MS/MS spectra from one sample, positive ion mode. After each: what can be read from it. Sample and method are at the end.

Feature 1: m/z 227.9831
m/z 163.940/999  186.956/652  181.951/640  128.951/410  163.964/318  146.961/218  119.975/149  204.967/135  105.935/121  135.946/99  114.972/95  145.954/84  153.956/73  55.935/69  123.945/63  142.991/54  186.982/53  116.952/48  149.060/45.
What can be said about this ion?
Reads as inorganic or metal-containing ion. It comes off at 18.9 min.

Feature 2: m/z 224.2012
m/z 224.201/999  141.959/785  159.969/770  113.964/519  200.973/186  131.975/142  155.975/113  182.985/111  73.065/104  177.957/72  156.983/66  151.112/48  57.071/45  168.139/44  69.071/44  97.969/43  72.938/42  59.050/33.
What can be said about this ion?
The ion is C14H26NO+. Some main peaks are unassigned, so the spectrum may be mixed. It comes off at 24.5 min.

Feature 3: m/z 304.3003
m/z 304.300/999(C21H38N+ (precursor))  91.055/180(C7H7+)  212.237/123(C14H30N+ (C7H8 lost))  58.066/45(C3H8N+)  74.097/26(C4H12N+)  280.868/23  90.977/23  208.883/22  141.128/16  226.894/11  113.060/9  259.096/9.
Best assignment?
Benzododecinium, CCCCCCCCCCCC[N+](C)(C)Cc1ccccc1 or a close isomer (C21H38N, [M]+). This scan alone may not settle the call. It comes off at 26.6 min.
Possible structures for C21H38N [M]+ (probability): Benzododecinium, CCCCCCCCCCCC[N+](C)(C)Cc1ccccc1: 0.92; not listed: 0.08

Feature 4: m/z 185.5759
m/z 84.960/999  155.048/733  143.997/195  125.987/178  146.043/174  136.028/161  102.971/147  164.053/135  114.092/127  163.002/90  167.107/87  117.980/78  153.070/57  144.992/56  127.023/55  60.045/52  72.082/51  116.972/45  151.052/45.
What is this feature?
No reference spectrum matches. No confident formula. It comes off at 21.1 min.

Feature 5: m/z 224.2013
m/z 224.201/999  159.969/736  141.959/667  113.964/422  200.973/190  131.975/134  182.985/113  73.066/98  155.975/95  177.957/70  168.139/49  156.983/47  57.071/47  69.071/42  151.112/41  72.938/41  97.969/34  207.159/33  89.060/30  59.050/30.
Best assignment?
The ion is C14H26NO+. Some main peaks are unassigned, so the spectrum may be mixed. It comes off at 25.4 min.

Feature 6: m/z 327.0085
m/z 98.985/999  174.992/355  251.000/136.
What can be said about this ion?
Tentative composition C9H19Cl3O4P+. It comes off at 22.4 min.

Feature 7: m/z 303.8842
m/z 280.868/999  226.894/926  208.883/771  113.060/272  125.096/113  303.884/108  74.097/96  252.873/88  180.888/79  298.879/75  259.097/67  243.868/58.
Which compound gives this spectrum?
Reads as inorganic or metal-containing ion. It comes off at 19.9 min.

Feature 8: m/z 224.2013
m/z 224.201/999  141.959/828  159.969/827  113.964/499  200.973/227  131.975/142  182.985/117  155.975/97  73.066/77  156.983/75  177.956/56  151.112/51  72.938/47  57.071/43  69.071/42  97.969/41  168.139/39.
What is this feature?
The ion is C14H26NO+. Some main peaks are unassigned, so the spectrum may be mixed. It comes off at 20.6 min.

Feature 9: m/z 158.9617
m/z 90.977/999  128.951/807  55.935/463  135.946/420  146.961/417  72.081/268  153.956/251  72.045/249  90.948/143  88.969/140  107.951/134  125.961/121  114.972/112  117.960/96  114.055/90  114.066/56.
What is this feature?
Reads as inorganic or metal-containing ion. It comes off at 25.8 min.

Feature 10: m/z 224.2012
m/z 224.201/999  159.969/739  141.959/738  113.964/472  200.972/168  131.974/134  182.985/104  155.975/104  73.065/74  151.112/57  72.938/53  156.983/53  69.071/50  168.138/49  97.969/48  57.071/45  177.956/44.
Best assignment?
The ion is C14H26NO+. Some main peaks are unassigned, so the spectrum may be mixed. It comes off at 19.7 min.

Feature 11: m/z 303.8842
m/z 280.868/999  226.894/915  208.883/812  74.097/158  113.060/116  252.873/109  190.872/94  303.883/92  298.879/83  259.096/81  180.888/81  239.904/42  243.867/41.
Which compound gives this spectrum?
Reads as inorganic or metal-containing ion. It comes off at 20.6 min.

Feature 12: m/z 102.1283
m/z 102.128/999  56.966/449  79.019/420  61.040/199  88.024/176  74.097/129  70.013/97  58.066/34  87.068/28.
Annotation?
Tentative composition C6H16N+. Some main peaks are unassigned, so the spectrum may be mixed. It comes off at 26.2 min.

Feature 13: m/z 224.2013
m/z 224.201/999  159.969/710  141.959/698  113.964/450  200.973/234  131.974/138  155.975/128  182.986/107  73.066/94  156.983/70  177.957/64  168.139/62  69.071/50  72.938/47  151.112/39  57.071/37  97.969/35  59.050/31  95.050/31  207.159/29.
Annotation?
Reads as inorganic or metal-containing ion. It comes off at 25.8 min.

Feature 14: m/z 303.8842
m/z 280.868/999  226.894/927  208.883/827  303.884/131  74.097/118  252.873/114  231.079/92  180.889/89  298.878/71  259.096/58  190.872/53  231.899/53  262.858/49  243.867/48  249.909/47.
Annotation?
Reads as inorganic or metal-containing ion. It comes off at 19.0 min.

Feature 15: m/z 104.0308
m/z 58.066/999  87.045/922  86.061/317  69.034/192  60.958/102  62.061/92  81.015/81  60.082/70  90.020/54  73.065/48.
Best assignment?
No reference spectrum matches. No confident formula. It comes off at 26.0 min.

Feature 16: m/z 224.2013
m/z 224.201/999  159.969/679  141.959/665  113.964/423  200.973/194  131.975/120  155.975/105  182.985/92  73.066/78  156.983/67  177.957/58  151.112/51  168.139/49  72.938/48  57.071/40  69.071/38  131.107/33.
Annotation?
The ion is C14H26NO+. Some main peaks are unassigned, so the spectrum may be mixed. It comes off at 23.5 min.

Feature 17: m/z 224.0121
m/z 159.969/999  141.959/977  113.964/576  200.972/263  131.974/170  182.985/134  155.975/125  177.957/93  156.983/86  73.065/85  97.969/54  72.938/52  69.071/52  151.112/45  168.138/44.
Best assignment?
Reads as inorganic or metal-containing ion. It comes off at 20.2 min.

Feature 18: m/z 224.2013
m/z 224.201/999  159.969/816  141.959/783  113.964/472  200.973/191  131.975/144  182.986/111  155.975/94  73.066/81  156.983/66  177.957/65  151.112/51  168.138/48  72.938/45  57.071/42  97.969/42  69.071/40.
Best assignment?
The ion is C14H26NO+. Some main peaks are unassigned, so the spectrum may be mixed. It comes off at 21.2 min.

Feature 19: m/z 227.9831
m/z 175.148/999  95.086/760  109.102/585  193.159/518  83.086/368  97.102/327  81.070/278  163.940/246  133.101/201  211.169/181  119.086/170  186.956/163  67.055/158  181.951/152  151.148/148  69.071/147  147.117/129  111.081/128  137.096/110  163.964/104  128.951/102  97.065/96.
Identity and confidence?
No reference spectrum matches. No confident formula. It comes off at 19.6 min.

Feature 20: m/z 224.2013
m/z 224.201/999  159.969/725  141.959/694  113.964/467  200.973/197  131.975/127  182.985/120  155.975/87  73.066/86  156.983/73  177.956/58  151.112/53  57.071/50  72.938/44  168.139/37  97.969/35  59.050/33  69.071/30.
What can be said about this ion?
The ion is C14H26NO+. Some main peaks are unassigned, so the spectrum may be mixed. It comes off at 22.0 min.

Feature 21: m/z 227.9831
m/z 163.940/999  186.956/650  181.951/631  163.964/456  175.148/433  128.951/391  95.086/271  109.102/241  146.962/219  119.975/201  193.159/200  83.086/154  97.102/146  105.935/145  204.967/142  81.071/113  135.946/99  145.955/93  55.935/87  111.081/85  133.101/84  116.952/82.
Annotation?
Probably not a sample metabolite as such: iron adduct ion, FeC6H8N2O4+. It comes off at 20.4 min.

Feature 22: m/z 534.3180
m/z 184.074/999(C5H15NO4P+)  147.047/223  516.309/156(C26H47NO7P+ (H2O lost))  409.225/76  191.074/60  86.097/49(C5H12N+)  145.068/47.
Identity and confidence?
Tentatively the lipid PC 18:2 (C26H48NO8P, [M+H]+). It comes off at 20.0 min.

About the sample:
Organism: Piper sarmentosum
Acquired on: Q Exactive
Material: leaf
Study: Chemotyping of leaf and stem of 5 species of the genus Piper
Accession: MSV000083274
